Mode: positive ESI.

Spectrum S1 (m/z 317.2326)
+, up to 5% | 271.2060, 257.1532, 165.1273 [C11H17O+], 157.1014, 149.0964 [C10H13O+], 133.1013 [C10H13+]
++, 5 to 25% | 299.2408, 299.2017, 285.2063 [C16H29O4+ (loss of CH4O)], 256.2639, 249.1856 [C16H25O2+ (loss of CH8O3)], 203.1643 [C11H23O3+], 171.1381 [C10H19O2+], 153.1279 [C10H17O+], 147.1169 [C11H15+], 135.1169 [C10H15+], 123.1169 [C9H15+], 121.1013 [C9H13+], 109.1012 [C8H13+], 107.0855 [C8H11+], 97.1013 [C7H13+], 97.0649 [C6H9O+], 95.0856 [C7H11+], 93.0700 [C7H9+], 85.0649 [C5H9O+], 83.0493 [C5H7O+], 81.0701 [C6H9+]
+++, over 25% | 267.1957 [C16H27O3+ (loss of CH6O2)], 161.0810 [C7H13O4+], 147.0653 [C6H11O4+], 143.0704 [C7H11O3+], 129.0547 [C6H9O3+], 115.0754 [C6H11O2+], 111.0442 [C6H7O2+], 101.0599 [C5H9O2+], 83.0857 [C6H11+]
-> [M+H]+ of C17H32O5; a weak lead is 7-(10-hydroxydecoxy)-7-oxoheptanoic acid, O=C(O)CCCCCC(=O)OCCCCCCCCCCO or something close to it. Confidence 0.52. Observed at 9.9 min.
Candidates for C17H32O5 [M+H]+, with the chance of each: 7-(10-hydroxydecoxy)-7-oxoheptanoic acid, O=C(O)CCCCCC(=O)OCCCCCCCCCCO, p=21% | other, p=79%

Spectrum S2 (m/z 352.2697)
+, up to 5% | 171.1172 [C13H15+], 147.0805 [C10H11O+], 119.0856, 105.0700, 85.0649
++, 5 to 25% | 256.1908 [C14H26NO3+ (loss of C3H12O3)], 224.1647, 189.1275 [C13H17O+], 179.1431 [C12H19O+], 161.1327 [C12H17+], 147.1169 [C11H15+], 127.0754 [C7H11O2+], 95.0856 [C7H11+], 81.0701 [C6H9+]
+++, over 25% | 239.1642 [C14H23O3+], 207.1381
-> Tentative composition C17H38NO6+. Another ion of the same compound would help confirm this. Confidence 0.66. Observed at 10.0 min.

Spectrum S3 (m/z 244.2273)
+, up to 5% | 123.1168, 97.1015
++, 5 to 25% | 226.2168 [C14H28NO+ (loss of H2O)], 183.1745 [C12H23O+ (loss of C2H7NO)], 109.1013 [C8H13+], 85.1013 [C6H13+], 83.0857 [C6H11+], 81.0701 [C6H9+]
+++, over 25% | 244.2273 [precursor], 227.2008 [C14H27O2+ (loss of NH3)], 95.0856 [C7H11+]
-> [M+H]+ of C14H29NO2; a weak lead is N-lauroylethanolamine, CCCCCCCCCCCC(=O)NCCO or something close to it. Class: Organonitrogen compounds. Confidence 0.52. Observed at 9.9 min.
Candidates for C14H29NO2 [M+H]+, with the chance of each: N-lauroylethanolamine, CCCCCCCCCCCC(=O)NCCO, p=52% | N-(3-hydroxypropyl)undecanamide, CCCCCCCCCCC(=O)NCCCO, p=11% | 2-aminoethyl dodecanoate, CCCCCCCCCCCC(=O)OCCN, p=5% | other, p=32%

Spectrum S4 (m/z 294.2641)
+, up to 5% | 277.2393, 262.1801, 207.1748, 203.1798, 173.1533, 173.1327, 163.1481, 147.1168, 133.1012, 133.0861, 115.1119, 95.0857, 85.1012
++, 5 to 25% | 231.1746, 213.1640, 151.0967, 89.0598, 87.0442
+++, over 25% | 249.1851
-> C15H36NO4+; most likely C15H32O4 as [M+NH4]+. No structure assigned. Much of the strong signal is not assigned to this ion. Observed at 10.0 min.

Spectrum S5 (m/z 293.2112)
++, 5 to 25% | 275.1404, 257.1338, 251.0471, 239.1794 [C18H23+ (loss of 3 H2O)], 229.1954 [C17H25+ (loss of CH2O2 + H2O)], 215.1798 [C16H23+ (loss of C2H6O3)], 203.1070, 201.1276, 199.1478 [C15H19+ (loss of C3H10O3)], 197.1323 [C15H17+ (loss of C3H12O3)], 187.1480 [C14H19+], 183.1169, 173.1325 [C13H17+], 159.1170 [C12H15+], 157.1015 [C12H13+], 149.0235, 147.1170 [C11H15+], 145.1015 [C11H13+], 143.0859 [C11H11+], 135.0807 [C9H11O+], 133.1012 [C10H13+], 121.1011 [C9H13+], 119.0855 [C9H11+], 109.1014 [C8H13+], 107.0856 [C8H11+], 105.0700 [C8H9+], 95.0858 [C7H11+], 93.0699 [C7H9+], 85.0650 [C5H9O+], 81.0702 [C6H9+]
+++, over 25% | 293.2118 [precursor], 275.2012 [C18H27O2+ (loss of H2O)], 257.1902 [C18H25O+ (loss of 2 H2O)], 251.1433, 217.1590 [C15H21O+ (loss of C3H8O2)], 131.0856 [C10H11+]
-> C18H29O3+; most likely C18H28O3 as [M+H]+. No structure assigned. Confidence 0.87. Observed at 9.9 min.

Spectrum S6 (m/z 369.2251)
+, up to 5% | 333.2062, 279.2325, 223.1692, 133.1011 [C10H13+], 121.1014 [C9H13+], 119.0858 [C9H11+], 107.0857 [C8H11+], 105.0702, 99.0442, 93.0701 [C7H9+], 81.0702 [C6H9+]
++, 5 to 25% | 325.2373, 324.3257, 324.2544, 109.1014 [C8H13+], 95.0857 [C7H11+]
+++, over 25% | 369.2259 [precursor], 337.1992 [C17H30NaO5+ (loss of CH4O)]
-> C18H34NaO6+; most likely C18H34O6 as [M+Na]+. No structure assigned. Confidence 0.85. Observed at 9.9 min.

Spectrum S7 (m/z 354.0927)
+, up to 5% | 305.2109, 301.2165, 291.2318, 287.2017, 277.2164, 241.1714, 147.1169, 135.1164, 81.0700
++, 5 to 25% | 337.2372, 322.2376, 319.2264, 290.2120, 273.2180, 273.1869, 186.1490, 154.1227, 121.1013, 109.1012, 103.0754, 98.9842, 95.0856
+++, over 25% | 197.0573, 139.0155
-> Low-mass fragments fit 121.1013 C9H13+, 109.1012 C8H13+, 103.0754 C5H11O2+, 95.0856 C7H11+. Tentative formulas, best first: C10H22NNaO9P+ (score 0.17, explains 59%). Observed at 10.0 min.

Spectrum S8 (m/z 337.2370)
++, 5 to 25% | 319.2268 [C20H31O3+ (loss of H2O)], 305.2112 [C19H29O3+ (loss of CH4O)], 301.2152, 229.1593, 227.1797 [C17H23+], 223.1321 [C13H19O3+], 211.1487, 201.1640 [C15H21+], 185.1326 [C14H17+], 173.1329 [C13H17+], 171.1176 [C13H15+], 159.1164 [C12H15+], 147.1169 [C11H15+], 145.1013 [C11H13+], 135.1167 [C10H15+], 125.0961 [C8H13O+], 123.0806 [C8H11O+], 119.0857 [C9H11+], 109.1013 [C8H13+], 107.0856 [C8H11+], 105.0701 [C8H9+], 85.0651 [C5H9O+], 81.0701 [C6H9+]
+++, over 25% | 337.2363 [precursor], 287.2010 [C19H27O2+ (loss of CH6O2)], 277.2163 [C18H29O2+ (loss of C2H4O2)], 269.1903 [C19H25O+ (loss of CH8O3)], 259.2058 [C18H27O+ (loss of C2H6O3)], 241.1958 [C18H25+ (loss of C2H8O4)], 181.1225 [C11H17O2+], 151.1123 [C10H15O+], 133.1017 [C10H13+], 121.1014 [C9H13+], 113.0962 [C7H13O+], 95.0856 [C7H11+], 93.0700 [C7H9+]
-> Tentative composition C20H33O4+. A better scan would help confirm this. Confidence 0.88. Observed at 9.8 min.

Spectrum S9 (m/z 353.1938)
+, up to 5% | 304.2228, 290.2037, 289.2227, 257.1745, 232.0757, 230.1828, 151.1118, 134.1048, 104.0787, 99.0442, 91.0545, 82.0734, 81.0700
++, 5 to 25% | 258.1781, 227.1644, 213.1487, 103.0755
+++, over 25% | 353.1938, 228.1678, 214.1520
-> Composition C17H30NaO6+; not identified further. Another ion of the same compound would help confirm this. Observed at 9.9 min.

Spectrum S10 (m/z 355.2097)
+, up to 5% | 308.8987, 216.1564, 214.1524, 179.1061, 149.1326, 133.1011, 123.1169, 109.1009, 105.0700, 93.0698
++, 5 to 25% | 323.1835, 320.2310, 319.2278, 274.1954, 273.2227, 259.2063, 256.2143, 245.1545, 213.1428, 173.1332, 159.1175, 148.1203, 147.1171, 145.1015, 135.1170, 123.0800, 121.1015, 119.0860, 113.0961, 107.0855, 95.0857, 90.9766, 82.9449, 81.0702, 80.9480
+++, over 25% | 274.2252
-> Low-mass fragments fit 147.1171 C11H15+, 145.1015 C11H13+, 135.1170 C10H15+, 121.1015 C9H13+, 119.0860 C9H11+, 113.0961 C7H13O+, 107.0855 C8H11+, 95.0857 C7H11+, 81.0702 C6H9+. Observed at 9.9 min.

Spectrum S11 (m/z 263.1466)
+, up to 5% | 245.1540, 245.1345, 231.1739 [C16H23O+ (loss of S)], 217.1585 [C15H21O+ (loss of CH2S)], 203.1787 [C15H23+ (loss of COS)], 203.1426 [C14H19O+ (loss of C2H4S)], 189.1267 [C13H17O+ (loss of C3H6S)], 185.1320 [C14H17+ (loss of C2H6OS)], 175.1110 [C12H15O+ (loss of C4H8S)], 171.1167 [C13H15+ (loss of C3H8OS)], 157.1013 [C12H13+], 151.0574 [C9H11S+], 147.1163 [C11H15+], 145.1011 [C11H13+], 133.1011 [C10H13+], 131.0852 [C10H11+], 121.1010 [C9H13+], 119.0856 [C9H11+], 105.0698 [C8H9+], 95.0856 [C7H11+], 93.0697 [C7H9+], 83.0857 [C6H11+], 81.0699 [C6H9+]
++, 5 to 25% | 245.1903, 217.1048 [C14H17S+ (loss of C2H6O)], 203.0891 [C13H15S+ (loss of C3H8O)], 189.1637 [C14H21+ (loss of C2H2OS)], 187.1481 [C14H19+ (loss of C2H4OS)], 173.1333 [C13H17+ (loss of C3H6OS)], 163.0576 [C10H11S+], 161.0420 [C10H9S+], 107.0856 [C8H11+], 80.9481
+++, over 25% | 263.1456 [precursor], 189.0734 [C12H13S+ (loss of C4H10O)], 175.0578 [C11H11S+ (loss of C5H12O)]
-> C16H23OS+; most likely C16H22OS as [M+H]+. No structure assigned. Confidence 0.78. Observed at 9.9 min.
Candidates for C16H22OS [M+H]+, with the chance of each: CC1(C)CCCC2(C)c3ccccc3S(=O)CC12 (in silico), p=11% | other, p=89%

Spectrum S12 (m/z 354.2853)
+, up to 5% | 291.2320, 272.2017, 245.1901, 145.1015 [C11H13+], 91.0543 [C7H7+]
++, 5 to 25% | 319.2265, 305.2110, 287.2004, 277.2167, 273.2214, 273.1854, 262.2172, 255.1747, 241.1712, 227.1801, 197.0574, 173.1326 [C13H17+], 149.1328 [C11H17+], 147.1168 [C11H15+], 139.0156, 135.1169 [C10H15+], 133.1014 [C10H13+], 131.0856 [C10H11+], 121.1012 [C9H13+], 119.0856 [C9H11+], 109.1013 [C8H13+], 107.0856 [C8H11+], 103.0754 [C5H11O2+], 95.0856 [C7H11+], 93.0700 [C7H9+], 81.0701 [C6H9+], 79.0545 [C6H7+]
+++, over 25% | 322.2379, 290.2116, 186.1490 [C10H20NO2+], 154.1228 [C9H16NO+]
-> Tentative composition C17H40NO6+. A better scan would help confirm this. Confidence 0.87. Observed at 10.0 min.

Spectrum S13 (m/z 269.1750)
+, up to 5% | 255.1598, 237.1484 [C14H21O3+ (loss of CH4O)], 223.1482, 209.0966, 193.1589 [C13H21O+ (loss of C2H4O3)], 177.1276 [C12H17O+ (loss of C3H8O3)], 163.1484 [C12H19+], 139.0754 [C8H11O2+], 97.1012, 93.0699 [C7H9+]
++, 5 to 25% | 252.0969, 251.2014, 251.1436, 237.0914, 227.1435, 209.1328, 193.1012, 191.1429 [C13H19O+ (loss of C2H6O3)], 175.1487 [C13H19+ (loss of C2H6O4)], 151.1486 [C11H19+], 149.1326 [C11H17+], 137.0964 [C9H13O+], 135.1170 [C10H15+], 135.0803 [C9H11O+], 125.0959 [C8H13O+], 123.1168 [C9H15+], 121.1015 [C9H13+], 119.0856 [C9H11+], 115.0543 [C9H7+], 109.1014 [C8H13+], 107.0854 [C8H11+], 95.0857 [C7H11+], 83.0855 [C6H11+], 81.0702 [C6H9+]
+++, over 25% | 195.1380 [C12H19O2+ (loss of C3H6O2)], 139.1118 [C9H15O+]
-> Tentative composition C15H25O4+. A better scan would help confirm this. Confidence 0.87. Observed at 9.9 min.

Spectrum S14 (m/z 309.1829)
+, up to 5% | 131.0860, 99.0804
++, 5 to 25% | 98.9843 [H4O4P+]
+++, over 25% | 197.0574 [C6H14O5P+], 139.0155 [C3H8O4P+]
-> Tentative composition C14H30O5P+. Confidence 0.59. Observed at 9.9 min.

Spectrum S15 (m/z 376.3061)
+, up to 5% | 143.1067, 141.0908, 123.1169 [C9H15+], 119.0858 [C9H11+], 113.0596 [C6H9O2+], 107.0702 [C4H11O3+], 97.1013, 89.0598, 81.0699
++, 5 to 25% | 253.2163, 209.1904, 153.1274 [C10H17O+], 151.0970 [C6H15O4+], 149.1326 [C11H17+], 125.0962 [C8H13O+], 121.1014 [C9H13+], 109.1013 [C8H13+], 95.0857 [C7H11+], 93.0701 [C7H9+], 83.0857 [C6H11+]
+++, over 25% | 191.1796 [C14H23+], 135.1169 [C10H15+], 107.0856 [C8H11+]
-> C20H42NO5+; most likely C20H38O5 as [M+NH4]+. No structure assigned. Confidence 0.87. Observed at 9.8 min.

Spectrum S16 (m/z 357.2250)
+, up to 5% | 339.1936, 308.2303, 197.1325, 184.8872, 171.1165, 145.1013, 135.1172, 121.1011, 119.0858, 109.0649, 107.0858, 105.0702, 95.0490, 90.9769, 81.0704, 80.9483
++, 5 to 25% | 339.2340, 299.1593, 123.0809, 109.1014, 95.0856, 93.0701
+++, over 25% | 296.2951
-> Low-mass fragments fit 123.0809 C8H11O+, 109.1014 C8H13+, 95.0856 C7H11+, 93.0701 C7H9+. Observed at 10.0 min.

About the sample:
Source given for the study: environmental samples
Mass spectrometer: Q Exactive
Run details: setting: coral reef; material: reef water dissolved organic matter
Project: Moorea2021 Diel PearlJam Recharge
Keywords: Coral reefs, DOM
Accession: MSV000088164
